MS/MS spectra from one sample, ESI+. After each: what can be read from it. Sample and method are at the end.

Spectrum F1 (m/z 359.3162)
# Major (20-100%)
100.1121, 95.0856 [C7H11+], 341.3043 [C21H41O3+ (loss of H2O)], 85.1013 [C6H13+], 81.0701 [C6H9+], 109.1012 [C8H13+], 97.1012 [C7H13+], 83.0865 [C6H11+], 342.3145
# Minor (0-20%)
111.1174 [C8H15+], 267.2713, 123.1177, 96.0895, 137.1333 [C10H17+], 83.0820, 232.9300, 264.1494, 313.2146, 85.0656 [C5H9O+], 89.8794
ID: Composition C21H43O4+; not identified further. Class: Glycerolipids. Confidence 1.00. RT = 0.7 min

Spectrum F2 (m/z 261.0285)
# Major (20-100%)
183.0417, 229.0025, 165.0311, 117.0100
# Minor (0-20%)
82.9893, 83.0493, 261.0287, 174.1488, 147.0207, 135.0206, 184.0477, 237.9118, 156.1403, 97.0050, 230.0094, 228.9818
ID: Reads as calcium adduct ion (CaC8H13O7+). Confidence 0.67. RT = 0.7 min

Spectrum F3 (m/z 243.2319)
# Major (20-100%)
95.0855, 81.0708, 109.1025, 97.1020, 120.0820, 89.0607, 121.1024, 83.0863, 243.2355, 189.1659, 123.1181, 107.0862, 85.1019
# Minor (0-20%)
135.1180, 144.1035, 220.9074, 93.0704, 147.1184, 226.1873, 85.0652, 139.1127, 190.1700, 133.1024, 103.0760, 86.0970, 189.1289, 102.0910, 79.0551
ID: Low-mass fragments fit 103.0760 C5H11O2+, 97.1020 C7H13+, 85.1019 C6H13+, 85.0652 C5H9O+, 83.0863 C6H11+. RT = 0.9 min

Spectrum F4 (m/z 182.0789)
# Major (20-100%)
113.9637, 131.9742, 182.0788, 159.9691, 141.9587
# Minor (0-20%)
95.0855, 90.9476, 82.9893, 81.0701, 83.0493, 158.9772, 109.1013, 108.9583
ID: Ion formula probably C7H13NNaO3+. This ion alone may not settle the call. Some main peaks are unassigned, so the spectrum may be mixed. RT = 0.9 min

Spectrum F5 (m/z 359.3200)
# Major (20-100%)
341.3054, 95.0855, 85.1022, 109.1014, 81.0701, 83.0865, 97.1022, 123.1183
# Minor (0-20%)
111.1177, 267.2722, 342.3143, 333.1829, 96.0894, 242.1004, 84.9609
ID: Low-mass fragments fit 109.1014 C8H13+, 95.0855 C7H11+, 81.0701 C6H9+. RT = 0.9 min

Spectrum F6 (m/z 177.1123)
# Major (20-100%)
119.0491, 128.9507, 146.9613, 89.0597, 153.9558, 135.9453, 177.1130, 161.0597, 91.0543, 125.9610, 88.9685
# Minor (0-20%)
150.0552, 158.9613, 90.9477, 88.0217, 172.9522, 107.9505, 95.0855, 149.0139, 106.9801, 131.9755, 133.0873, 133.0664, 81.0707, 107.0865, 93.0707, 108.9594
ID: Ion formula probably C8H17O4+. Some main peaks are unassigned, so the spectrum may be mixed. RT = 0.9 min

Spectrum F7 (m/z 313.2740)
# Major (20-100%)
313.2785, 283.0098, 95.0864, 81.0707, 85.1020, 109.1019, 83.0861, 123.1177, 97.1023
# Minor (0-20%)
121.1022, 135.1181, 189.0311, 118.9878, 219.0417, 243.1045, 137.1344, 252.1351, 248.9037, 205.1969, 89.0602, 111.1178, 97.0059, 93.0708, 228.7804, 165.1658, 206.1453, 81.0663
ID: Low-mass fragments fit 109.1019 C8H13+, 89.0602 C4H9O2+, 85.1020 C6H13+, 83.0861 C6H11+, 81.0707 C6H9+. RT = 0.9 min

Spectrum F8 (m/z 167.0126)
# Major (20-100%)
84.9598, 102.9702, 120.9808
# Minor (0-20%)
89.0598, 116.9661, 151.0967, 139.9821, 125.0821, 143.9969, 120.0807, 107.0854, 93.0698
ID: Likely inorganic or metal-containing ion. Confidence 0.80. RT = 0.9 min

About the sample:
Organisms in the study include: Homo sapiens, Propionibacterium acnes
Acquired on: Q Exactive
Preparation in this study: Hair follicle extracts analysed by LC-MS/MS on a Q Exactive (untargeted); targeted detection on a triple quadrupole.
Title: hair follicles propimycin detection
MassIVE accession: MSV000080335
